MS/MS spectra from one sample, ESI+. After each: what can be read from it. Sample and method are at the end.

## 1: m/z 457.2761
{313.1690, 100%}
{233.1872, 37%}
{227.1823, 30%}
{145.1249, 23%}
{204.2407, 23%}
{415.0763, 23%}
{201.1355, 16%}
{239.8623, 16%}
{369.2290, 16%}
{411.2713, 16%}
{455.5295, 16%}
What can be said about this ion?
Best ion formula, uncertain: C22H42NaO8+. Observed at 948 s.

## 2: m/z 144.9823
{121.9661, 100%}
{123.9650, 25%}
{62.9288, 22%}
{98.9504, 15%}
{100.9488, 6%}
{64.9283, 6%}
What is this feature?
Reads as inorganic or metal-containing ion. Confidence 0.80. Observed at 948 s.

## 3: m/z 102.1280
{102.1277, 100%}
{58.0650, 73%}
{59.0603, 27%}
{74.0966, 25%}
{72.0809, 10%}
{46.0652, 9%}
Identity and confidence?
Likely Triethylamine, CCN(CC)CC (C6H15N, [M+H]+). Class: Organonitrogen compounds. Confidence 0.82. Observed at 949 s.
Possible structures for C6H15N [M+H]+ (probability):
Triethylamine, CCN(CC)CC, p=0.82
not listed, p=0.18
Assigned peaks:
m/z 46.0652 C2H8N+
m/z 58.0650 C3H8N+
m/z 72.0809 C4H10N+
m/z 74.0966 C4H12N+
m/z 102.1277 C6H16N+ precursor

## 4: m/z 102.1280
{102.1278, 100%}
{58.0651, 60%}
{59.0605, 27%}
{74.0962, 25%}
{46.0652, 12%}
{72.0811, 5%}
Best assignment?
Likely Triethylamine, CCN(CC)CC (C6H15N, [M+H]+). Class: Organonitrogen compounds. Confidence 0.82. Observed at 950 s.
Possible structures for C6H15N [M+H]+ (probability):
Triethylamine, CCN(CC)CC, p=0.82
not listed, p=0.18
Assigned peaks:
m/z 46.0652 C2H8N+
m/z 58.0651 C3H8N+
m/z 72.0811 C4H10N+
m/z 74.0962 C4H12N+
m/z 102.1278 C6H16N+ precursor

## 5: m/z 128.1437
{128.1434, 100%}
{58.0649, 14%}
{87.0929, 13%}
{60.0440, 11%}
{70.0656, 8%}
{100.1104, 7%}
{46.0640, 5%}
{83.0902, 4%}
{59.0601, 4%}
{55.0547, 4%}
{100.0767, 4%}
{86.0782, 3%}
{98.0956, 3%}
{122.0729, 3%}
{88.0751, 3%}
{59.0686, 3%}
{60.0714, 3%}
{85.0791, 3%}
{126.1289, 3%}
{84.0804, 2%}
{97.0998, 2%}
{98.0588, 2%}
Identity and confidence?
Ion formula C8H18N+; adduct and structure open. A better scan would help confirm this. Observed at 950 s.

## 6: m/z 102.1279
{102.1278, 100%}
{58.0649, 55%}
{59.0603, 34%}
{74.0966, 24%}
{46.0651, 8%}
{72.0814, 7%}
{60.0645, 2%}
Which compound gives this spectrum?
Likely Triethylamine, CCN(CC)CC (C6H15N, [M+H]+). Class: Organonitrogen compounds. Confidence 0.82. Observed at 951 s.
Possible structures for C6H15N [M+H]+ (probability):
Triethylamine, CCN(CC)CC, p=0.82
not listed, p=0.18
Assigned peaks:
m/z 46.0651 C2H8N+
m/z 58.0649 C3H8N+
m/z 72.0814 C4H10N+
m/z 74.0966 C4H12N+
m/z 102.1278 C6H16N+ precursor

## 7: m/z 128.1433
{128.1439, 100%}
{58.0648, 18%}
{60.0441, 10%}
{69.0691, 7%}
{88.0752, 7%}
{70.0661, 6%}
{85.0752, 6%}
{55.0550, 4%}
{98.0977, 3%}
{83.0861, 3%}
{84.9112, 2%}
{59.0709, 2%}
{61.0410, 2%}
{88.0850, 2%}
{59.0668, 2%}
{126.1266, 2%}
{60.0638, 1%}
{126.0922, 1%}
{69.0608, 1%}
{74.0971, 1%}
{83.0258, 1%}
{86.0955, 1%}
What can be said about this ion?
Ion formula C8H18N+; adduct and structure open. A better scan would help confirm this. Observed at 957 s.

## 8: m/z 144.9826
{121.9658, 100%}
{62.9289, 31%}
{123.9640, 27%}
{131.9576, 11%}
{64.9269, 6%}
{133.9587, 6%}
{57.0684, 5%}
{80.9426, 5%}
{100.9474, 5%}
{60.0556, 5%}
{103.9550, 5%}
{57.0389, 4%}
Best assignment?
Reads as inorganic or metal-containing ion. Confidence 0.80. Observed at 959 s.

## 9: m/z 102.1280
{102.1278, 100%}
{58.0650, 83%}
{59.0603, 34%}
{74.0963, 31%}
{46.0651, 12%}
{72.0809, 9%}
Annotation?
Likely Triethylamine, CCN(CC)CC (C6H15N, [M+H]+). Class: Organonitrogen compounds. Confidence 0.82. Observed at 960 s.
Possible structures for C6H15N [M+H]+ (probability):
Triethylamine, CCN(CC)CC, p=0.82
not listed, p=0.18
Assigned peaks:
m/z 46.0651 C2H8N+
m/z 58.0650 C3H8N+
m/z 72.0809 C4H10N+
m/z 74.0963 C4H12N+
m/z 102.1278 C6H16N+ precursor

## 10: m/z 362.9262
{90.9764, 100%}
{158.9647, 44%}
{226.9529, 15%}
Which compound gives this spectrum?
Reads as inorganic or metal-containing ion. Confidence 0.80. Observed at 961 s.

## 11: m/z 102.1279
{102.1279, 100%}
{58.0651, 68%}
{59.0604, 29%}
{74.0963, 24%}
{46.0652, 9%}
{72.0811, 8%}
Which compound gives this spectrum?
Likely Triethylamine, CCN(CC)CC (C6H15N, [M+H]+). Class: Organonitrogen compounds. Confidence 0.82. Observed at 961 s.
Possible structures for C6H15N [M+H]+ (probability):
Triethylamine, CCN(CC)CC, p=0.82
not listed, p=0.18
Assigned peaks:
m/z 46.0652 C2H8N+
m/z 58.0651 C3H8N+
m/z 72.0811 C4H10N+
m/z 74.0963 C4H12N+
m/z 102.1279 C6H16N+ precursor

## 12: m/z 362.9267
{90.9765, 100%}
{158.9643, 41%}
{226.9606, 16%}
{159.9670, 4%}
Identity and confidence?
Probably not a sample metabolite as such: salt cluster ion, C5H5O10Na6+. Confidence 0.94. Observed at 962 s.

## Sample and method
Species: Dictyotales
Instrument: UHPLC-ESI-MS qTof
Preparation in this study: Algal samples extracted, analysed by UHPLC-ESI-qTOF MS/MS.
Title: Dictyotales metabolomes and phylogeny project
